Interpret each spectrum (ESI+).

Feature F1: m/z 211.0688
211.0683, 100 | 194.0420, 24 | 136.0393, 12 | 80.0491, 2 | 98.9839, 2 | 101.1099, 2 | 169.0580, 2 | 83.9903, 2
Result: By mass alone: 80.0491 C5H6N+. Formula: undetermined. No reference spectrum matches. Observed at 9.7 min.

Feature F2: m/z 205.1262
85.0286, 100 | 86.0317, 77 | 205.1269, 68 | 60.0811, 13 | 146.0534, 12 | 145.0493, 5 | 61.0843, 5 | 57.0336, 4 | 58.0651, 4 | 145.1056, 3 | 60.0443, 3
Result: Ion formula C9H18NO4+; adduct and structure open. Likely class: Carboxylic acids and derivatives. The selected precursor is its M+1 isotope peak. Observed at 9.7 min.

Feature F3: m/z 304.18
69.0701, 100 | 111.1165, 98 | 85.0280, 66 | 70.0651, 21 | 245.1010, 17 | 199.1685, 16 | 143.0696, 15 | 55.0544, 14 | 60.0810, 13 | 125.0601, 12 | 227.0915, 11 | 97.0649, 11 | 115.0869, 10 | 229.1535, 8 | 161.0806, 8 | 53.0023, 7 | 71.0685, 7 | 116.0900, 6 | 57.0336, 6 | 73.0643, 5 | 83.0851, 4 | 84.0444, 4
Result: By mass alone: 125.0601 C7H9O2+, 115.0869 C5H11N2O+, 111.1165 C8H15+, 97.0649 C6H9O+, 85.0280 C4H5O2+, 73.0643 C4H9O+, 70.0651 C4H8N+, 69.0701 C5H9+, 60.0810 C3H10N+, 57.0336 C3H5O+, 55.0544 C4H7+. Commonly read as 85.0280 (the acylcarnitine marker), 70.0651 (proline immonium), though other structures fit. Formula: undetermined. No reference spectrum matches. Observed at 9.7 min.

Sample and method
Source: Homo sapiens
Mass spectrometer: Q Exactive
Method: pHILIC, Q Exactive, positive mode MS/MS
Material: urine
Clinical group: resistant hypertension patients
Extract: chloroform/methanol/water (1:3:1)
Smoking: NonSmoker
Project: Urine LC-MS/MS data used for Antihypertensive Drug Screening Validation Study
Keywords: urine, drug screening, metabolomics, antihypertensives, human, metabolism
